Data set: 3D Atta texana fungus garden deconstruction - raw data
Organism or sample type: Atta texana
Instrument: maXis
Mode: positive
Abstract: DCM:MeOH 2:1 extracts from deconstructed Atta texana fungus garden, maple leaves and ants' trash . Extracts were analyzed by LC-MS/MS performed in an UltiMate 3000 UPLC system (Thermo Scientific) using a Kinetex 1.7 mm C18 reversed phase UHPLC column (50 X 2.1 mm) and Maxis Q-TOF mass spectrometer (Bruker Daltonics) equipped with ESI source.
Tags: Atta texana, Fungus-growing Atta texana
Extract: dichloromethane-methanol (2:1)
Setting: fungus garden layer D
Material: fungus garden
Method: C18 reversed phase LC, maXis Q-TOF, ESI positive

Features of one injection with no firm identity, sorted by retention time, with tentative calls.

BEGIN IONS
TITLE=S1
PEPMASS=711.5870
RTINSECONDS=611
133.0992 9
135.1125 13
161.1269 12
163.1483 10 C12H19+
173.1326 13 C13H17+
175.1471 100 C13H19+
176.1490 12
189.1620 7
191.1660 7
203.1744 7
215.1765 9
217.1497 9
249.1849 10 C16H25O2+
295.2451 11
437.3359 38
438.3312 13
453.3286 7
455.3495 19 C30H47O3+
456.3515 9
459.3368 10
669.5494 8
709.5525 9
END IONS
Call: Ion formula C46H79O5+; adduct and structure open. A better scan would help confirm this. (p = 0.93)

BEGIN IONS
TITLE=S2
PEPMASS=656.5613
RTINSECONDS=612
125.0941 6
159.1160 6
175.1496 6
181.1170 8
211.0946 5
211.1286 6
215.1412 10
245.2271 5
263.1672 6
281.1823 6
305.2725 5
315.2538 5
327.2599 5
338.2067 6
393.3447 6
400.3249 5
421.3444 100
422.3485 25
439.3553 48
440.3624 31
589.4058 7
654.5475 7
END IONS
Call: Ion formula C42H74NO4+; adduct and structure open. A better scan would help confirm this. Some main peaks are unassigned, so the spectrum may be mixed.

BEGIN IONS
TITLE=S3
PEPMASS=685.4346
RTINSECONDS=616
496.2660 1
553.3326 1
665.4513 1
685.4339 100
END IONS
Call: Tentative composition C42H63NaO4P+. Another ion of the same compound would help confirm this.

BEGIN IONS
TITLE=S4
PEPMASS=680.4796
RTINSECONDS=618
159.1113 2
383.1375 3
437.3387 37
438.3452 9
439.2020 21 C26H32O4P+
440.2056 5
441.2111 2
495.2634 100 C30H40O4P+
496.2681 30
497.2741 4
551.3293 73 C34H48O4P+
552.3298 28
553.3317 5
553.3669 3
607.3915 47 C38H56O4P+ (loss of C4H11N)
608.3904 17
609.3947 4
663.4593 16
664.4517 10 C41H63NO4P+ (loss of CH4)
END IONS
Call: [M+NH4]+ of C42H63O4P; best candidate, uncertain: Tris(2,4-di-tert-butylphenyl)phosphate, CC(C)(C)c1ccc(OP(=O)(Oc2ccc(C(C)(C)C)cc2C(C)(C)C)Oc2ccc(C(C)(C)C)cc2C(C)(C)C)c(C(C)(C)C)c1. (p = 0.64).
Candidates for C42H63O4P [M+NH4]+, with the chance of each: 64% Tris(2,4-di-tert-butylphenyl)phosphate, CC(C)(C)c1ccc(OP(=O)(Oc2ccc(C(C)(C)C)cc2C(C)(C)C)Oc2ccc(C(C)(C)C)cc2C(C)(C)C)c(C(C)(C)C)c1 | 9% tris(3,5-ditert-butylphenyl) phosphate, CC(C)(C)c1cc(OP(=O)(Oc2cc(C(C)(C)C)cc(C(C)(C)C)c2)Oc2cc(C(C)(C)C)cc(C(C)(C)C)c2)cc(C(C)(C)C)c1 | 4% tris(2,5-ditert-butylphenyl) phosphate, CC(C)(C)c1ccc(C(C)(C)C)c(OP(=O)(Oc2cc(C(C)(C)C)ccc2C(C)(C)C)Oc2cc(C(C)(C)C)ccc2C(C)(C)C)c1 | 23% something else

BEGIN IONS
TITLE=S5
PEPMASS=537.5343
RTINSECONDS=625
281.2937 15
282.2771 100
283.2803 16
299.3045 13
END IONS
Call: Ion formula C34H69N2O2+; adduct and structure open. A better scan would help confirm this.

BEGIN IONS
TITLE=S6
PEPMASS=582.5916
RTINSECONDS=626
281.2912 23
282.2774 100 C18H36NO+
283.2795 18
299.3028 32
300.3063 8
537.5348 7 C34H69N2O2+ (loss of C2H7N)
538.5402 2
END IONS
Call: Likely N-[2-(hexadecanoylamino)ethyl]octadecanamide, CCCCCCCCCCCCCCCCCC(=O)NCCNC(=O)CCCCCCCCCCCCCCC or a close isomer (C36H72N2O2, [M+NH4]+). (p = 0.71).
Candidates for C36H72N2O2 [M+NH4]+, with the chance of each: 71% N-[2-(hexadecanoylamino)ethyl]octadecanamide, CCCCCCCCCCCCCCCCCC(=O)NCCNC(=O)CCCCCCCCCCCCCCC | 29% something else

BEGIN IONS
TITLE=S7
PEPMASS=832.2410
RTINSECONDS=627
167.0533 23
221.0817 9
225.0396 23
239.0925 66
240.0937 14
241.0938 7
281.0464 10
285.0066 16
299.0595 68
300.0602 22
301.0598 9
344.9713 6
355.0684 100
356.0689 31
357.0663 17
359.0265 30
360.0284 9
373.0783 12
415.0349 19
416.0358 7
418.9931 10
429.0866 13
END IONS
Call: Reads as siloxane background ion. (p = 0.95)

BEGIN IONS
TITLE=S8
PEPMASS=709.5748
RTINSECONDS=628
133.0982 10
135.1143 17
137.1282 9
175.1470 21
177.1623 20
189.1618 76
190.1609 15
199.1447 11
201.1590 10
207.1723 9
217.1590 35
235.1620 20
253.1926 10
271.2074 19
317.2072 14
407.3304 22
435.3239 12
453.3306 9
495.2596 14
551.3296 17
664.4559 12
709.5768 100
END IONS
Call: Tentative composition C46H77O5+. A better scan would help confirm this.
